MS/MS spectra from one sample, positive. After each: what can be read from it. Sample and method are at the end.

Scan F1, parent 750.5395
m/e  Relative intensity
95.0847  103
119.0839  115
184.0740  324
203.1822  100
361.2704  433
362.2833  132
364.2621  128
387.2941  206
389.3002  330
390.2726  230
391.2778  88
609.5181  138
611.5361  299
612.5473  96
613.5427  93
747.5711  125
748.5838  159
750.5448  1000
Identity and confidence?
Ion formula probably C43H77NO7P+. Class: Glycerophospholipids. Confidence 0.74. Observed at 769 s.
Assigned peaks: m/z 95.0847 C7H11+ | m/z 184.0740 C5H15NO4P+ | m/z 750.5448 precursor

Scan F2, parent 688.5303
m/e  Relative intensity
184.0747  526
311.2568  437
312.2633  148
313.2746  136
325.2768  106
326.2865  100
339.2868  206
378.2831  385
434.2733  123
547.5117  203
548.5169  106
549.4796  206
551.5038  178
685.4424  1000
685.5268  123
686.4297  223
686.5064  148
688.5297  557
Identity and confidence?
Ion formula probably C38H75NO7P+. Class: Glycerophospholipids. Confidence 0.64. Observed at 734 s.
Assigned peaks: m/z 311.2568 C19H35O3+ | m/z 313.2746 C19H37O3+ | m/z 326.2865 C23H36N+ | m/z 339.2868 C21H39O3+ | m/z 547.5117 C36H67O3+ loss of C2H8NO4P | m/z 548.5169 C32H71NO3P+ loss of C6H4O4 | m/z 551.5038 C35H67O4+ loss of C3H8NO3P | m/z 688.5297 precursor

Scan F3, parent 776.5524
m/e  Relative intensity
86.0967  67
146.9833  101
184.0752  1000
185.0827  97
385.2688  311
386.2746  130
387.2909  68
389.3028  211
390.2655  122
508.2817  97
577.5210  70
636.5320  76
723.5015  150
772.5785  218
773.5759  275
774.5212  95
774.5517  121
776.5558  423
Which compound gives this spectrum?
Ion C45H79NO7P+, likely [M+H]+ of C45H78NO7P; structure open. Class: Glycerophospholipids. This scan alone may not settle the call. Confidence 0.86. Observed at 772 s.
Assigned peaks: m/z 86.0967 C5H12N+ | m/z 146.9833 C4H4O4P+ | m/z 185.0827 C9H13O4+ | m/z 387.2909 C25H39O3+ | m/z 389.3028 C25H41O3+ | m/z 390.2655 C23H36NO4+ | m/z 508.2817 C27H43NO6P+ | m/z 577.5210 C37H69O4+ loss of C8H10NO3P

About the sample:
Organism: Mus musculus
Mass spectrometer: maXis
Study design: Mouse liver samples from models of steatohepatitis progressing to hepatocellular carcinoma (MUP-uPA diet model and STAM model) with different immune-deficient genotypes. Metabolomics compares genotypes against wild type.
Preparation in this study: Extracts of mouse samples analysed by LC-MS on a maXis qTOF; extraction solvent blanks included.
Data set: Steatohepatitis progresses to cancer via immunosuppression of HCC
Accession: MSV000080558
